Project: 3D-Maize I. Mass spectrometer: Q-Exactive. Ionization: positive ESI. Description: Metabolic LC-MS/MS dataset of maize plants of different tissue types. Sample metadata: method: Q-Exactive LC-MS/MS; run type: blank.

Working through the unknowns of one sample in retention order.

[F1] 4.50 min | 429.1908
(133.065, 100) <C9H9O+>,
(119.086, 13) <C9H11+>,
(90.978, 10),
(226.953, 8),
(158.966, 6),
(134.069, 5),
(400.424, 5),
(120.090, 5),
(396.389, 5),
(363.161, 5) <C23H23O4+ (CH6O3 lost)>,
(202.110, 5),
(156.814, 4),
(77.913, 4)
Result: Tentative composition C24H29O7+. (p = 0.66)

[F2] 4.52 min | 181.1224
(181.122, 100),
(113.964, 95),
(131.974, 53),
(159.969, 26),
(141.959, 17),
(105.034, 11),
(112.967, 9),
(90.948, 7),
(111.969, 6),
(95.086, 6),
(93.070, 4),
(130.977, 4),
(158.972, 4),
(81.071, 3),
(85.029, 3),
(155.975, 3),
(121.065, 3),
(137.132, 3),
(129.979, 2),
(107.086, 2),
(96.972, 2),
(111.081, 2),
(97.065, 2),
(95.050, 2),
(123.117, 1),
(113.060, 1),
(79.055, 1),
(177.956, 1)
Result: The ion is C11H17O2+. This scan alone may not settle the call. Much of the strong signal is not assigned to this ion.

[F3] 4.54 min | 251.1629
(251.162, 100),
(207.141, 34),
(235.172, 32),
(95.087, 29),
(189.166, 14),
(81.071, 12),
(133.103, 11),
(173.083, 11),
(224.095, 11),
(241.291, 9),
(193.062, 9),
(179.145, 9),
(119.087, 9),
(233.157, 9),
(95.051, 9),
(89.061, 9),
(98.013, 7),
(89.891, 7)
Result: Fragments with one fitting formula: 95.087 C7H11+, 89.061 C4H9O2+. Commonly read as 89.061 (polyethylene glycol unit), though other structures fit. Formula: undetermined. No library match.

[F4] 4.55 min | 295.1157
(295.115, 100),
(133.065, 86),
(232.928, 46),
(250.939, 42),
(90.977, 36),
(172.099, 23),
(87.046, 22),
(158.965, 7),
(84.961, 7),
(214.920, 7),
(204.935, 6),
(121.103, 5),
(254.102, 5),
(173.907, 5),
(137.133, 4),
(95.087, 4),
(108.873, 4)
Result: Tentative composition C13H20NaO6+. Another ion of the same compound would help confirm this.

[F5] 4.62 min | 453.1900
(453.188, 100) <C24H30NaO7+ precursor>,
(319.119, 2) <C17H19O6+ (C7H11NaO lost)>,
(413.270, 1),
(303.124, 1) <C17H19O5+ (C7H11NaO2 lost)>,
(135.082, 1),
(286.039, 1),
(107.087, 1) <C8H11+>
Result: Ion C24H30NaO7+, likely [M+Na]+ of C24H30O7; structure open. This scan alone may not settle the call. (p = 0.79)

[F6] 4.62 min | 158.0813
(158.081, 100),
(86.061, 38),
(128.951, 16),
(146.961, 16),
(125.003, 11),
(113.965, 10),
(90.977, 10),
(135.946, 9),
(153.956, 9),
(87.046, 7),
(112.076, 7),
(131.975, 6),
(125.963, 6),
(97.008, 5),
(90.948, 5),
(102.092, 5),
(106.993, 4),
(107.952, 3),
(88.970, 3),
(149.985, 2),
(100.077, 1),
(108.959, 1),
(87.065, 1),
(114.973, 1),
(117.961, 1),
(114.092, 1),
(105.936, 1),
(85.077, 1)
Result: Likely inorganic or metal-containing ion. This scan alone may not settle the call. (p = 0.78)

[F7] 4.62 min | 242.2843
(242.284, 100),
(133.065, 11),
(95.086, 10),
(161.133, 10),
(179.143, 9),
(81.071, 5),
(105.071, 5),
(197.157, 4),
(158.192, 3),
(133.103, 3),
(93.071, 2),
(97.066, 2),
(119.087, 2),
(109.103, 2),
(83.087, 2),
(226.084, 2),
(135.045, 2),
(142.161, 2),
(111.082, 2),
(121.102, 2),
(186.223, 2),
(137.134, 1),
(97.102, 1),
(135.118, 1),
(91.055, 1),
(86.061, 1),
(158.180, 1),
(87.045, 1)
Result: Tentative composition C16H36N+.

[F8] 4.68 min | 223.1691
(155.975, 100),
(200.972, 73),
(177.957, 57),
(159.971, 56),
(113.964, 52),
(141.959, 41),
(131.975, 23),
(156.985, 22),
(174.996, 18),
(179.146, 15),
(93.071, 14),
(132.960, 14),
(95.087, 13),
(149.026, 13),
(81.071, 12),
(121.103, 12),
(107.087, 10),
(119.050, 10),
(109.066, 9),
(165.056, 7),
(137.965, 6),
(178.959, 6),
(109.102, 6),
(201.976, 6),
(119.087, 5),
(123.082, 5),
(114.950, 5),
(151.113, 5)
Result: Tentative composition C14H23O2+. Much of the strong signal is not assigned to this ion.

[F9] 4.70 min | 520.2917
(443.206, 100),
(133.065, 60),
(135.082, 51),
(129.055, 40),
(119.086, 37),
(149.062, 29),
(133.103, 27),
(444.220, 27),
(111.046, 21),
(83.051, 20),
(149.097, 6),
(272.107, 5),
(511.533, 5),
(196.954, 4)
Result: Fragments with one fitting formula: 149.097 C10H13O+, 119.086 C9H11+. Formula: undetermined. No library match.

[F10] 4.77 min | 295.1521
(133.065, 100) <C9H9O+ (C7H14O4 lost)>,
(232.928, 9),
(172.097, 7),
(250.938, 6),
(90.978, 6),
(87.045, 6),
(249.150, 5) <C15H21O3+ (CH2O2 lost)>,
(84.961, 3),
(279.197, 2),
(151.077, 2),
(111.045, 2),
(158.965, 2),
(123.082, 2),
(83.050, 1),
(149.025, 1),
(105.071, 1),
(107.087, 1),
(81.071, 1),
(204.936, 1),
(225.114, 1),
(237.140, 1),
(172.086, 1)
Result: Tentative composition C16H23O5+. The call may need more than this one scan. (p = 0.56)

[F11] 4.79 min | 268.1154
(186.115, 100),
(172.097, 67) <C8H14NO3+ (C3H5NaO2 lost)>,
(101.060, 59) <C5H9O2+ (C6H10NNaO3 lost)>,
(87.045, 52) <C4H7O2+ (C7H12NNaO3 lost)>,
(268.116, 27) <C11H19NNaO5+ precursor>,
(95.087, 13),
(81.071, 12) <C6H9+ (C5H10NNaO5 lost)>,
(251.205, 11),
(187.118, 10),
(109.102, 10) <C8H13+ (C3H6NNaO5 lost)>,
(173.101, 7),
(249.188, 6),
(121.103, 6) <C9H13+ (C2H6NNaO5 lost)>,
(107.087, 6) <C8H11+ (C3H8NNaO5 lost)>,
(83.087, 5) <C6H11+ (C5H8NNaO5 lost)>,
(103.077, 5),
(251.110, 4),
(93.071, 4) <C7H9+ (C4H10NNaO5 lost)>,
(85.030, 4),
(165.130, 4),
(158.083, 4),
(97.066, 4),
(200.131, 4),
(223.172, 3),
(208.098, 3),
(149.134, 3),
(91.056, 3),
(85.066, 3)
Result: Tentative composition C11H19NNaO5+. Another ion of the same compound would help confirm this. (p = 0.57)

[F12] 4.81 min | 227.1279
(83.086, 100) <C6H11+ (C6H8O4 lost)>,
(90.977, 24),
(84.089, 8),
(158.081, 7),
(109.101, 4),
(163.941, 3),
(95.086, 3),
(135.117, 3),
(107.086, 3),
(167.143, 2),
(81.071, 2),
(97.065, 2),
(149.132, 2),
(158.964, 2),
(97.102, 2),
(125.096, 2),
(121.101, 2),
(191.180, 2),
(159.084, 2),
(93.070, 2),
(209.152, 2)
Result: Tentatively 1,6-Bis(acryloyloxy)hexane, C=CC(=O)OCCCCCCOC(=O)C=C or a related isomer (C12H18O4, [M+H]+). (p = 0.54).
Structure candidates for C12H18O4 [M+H]+, most likely first: 0.46 1,6-Bis(acryloyloxy)hexane, C=CC(=O)OCCCCCCOC(=O)C=C; 0.08 (3-methyl-5-prop-2-enoyloxypentyl) prop-2-enoate, C=CC(=O)OCCC(C)CCOC(=O)C=C; 0.04 5-prop-2-enoyloxyhexyl prop-2-enoate, C=CC(=O)OCCCCC(C)OC(=O)C=C; 0.04 2-prop-2-enoyloxyhexyl prop-2-enoate, C=CC(=O)OCC(CCCC)OC(=O)C=C; 0.38 not listed

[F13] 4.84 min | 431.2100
(119.086, 100) <C9H11+>,
(133.065, 97) <C9H9O+>,
(135.081, 35) <C9H11O+>,
(155.070, 27) <C8H11O3+>,
(107.086, 12) <C8H11+>,
(134.068, 10),
(129.055, 8) <C6H9O3+>,
(111.044, 8) <C6H7O2+>,
(120.089, 6),
(173.081, 6) <C8H13O4+>,
(151.076, 5) <C9H11O2+>,
(83.050, 5) <C5H7O+>,
(217.107, 5) <C10H17O5+>,
(279.123, 4) <C15H19O5+ (C9H12O2 lost)>,
(147.065, 4) <C6H11O4+>,
(389.180, 3),
(105.070, 3),
(85.029, 3),
(91.055, 2),
(281.138, 2),
(136.083, 2),
(415.212, 2),
(123.081, 2),
(81.034, 2),
(297.133, 1),
(90.977, 1),
(79.055, 1),
(99.044, 1)
Result: Tentative composition C24H31O7+. (p = 0.66)

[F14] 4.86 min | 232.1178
(87.045, 100) <C4H7O2+ (C6H11NO3 lost)>,
(172.097, 53) <C8H14NO3+ (C2H4O2 lost)>,
(146.996, 14),
(158.081, 6) <C7H12NO3+ (C3H6O2 lost)>,
(173.100, 6),
(88.048, 6),
(128.986, 5),
(171.068, 4),
(86.061, 4) <C4H8NO+ (C6H10O4 lost)>,
(170.013, 4),
(130.088, 3),
(101.061, 3),
(165.009, 3),
(188.094, 2),
(112.077, 1)
Result: Tentative composition C10H18NO5+. Another ion of the same compound would help confirm this. (p = 0.61)

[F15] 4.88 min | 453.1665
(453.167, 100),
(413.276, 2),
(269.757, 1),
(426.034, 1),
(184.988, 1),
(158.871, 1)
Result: Tentative composition C24H30KO6+. This scan alone may not settle the call.
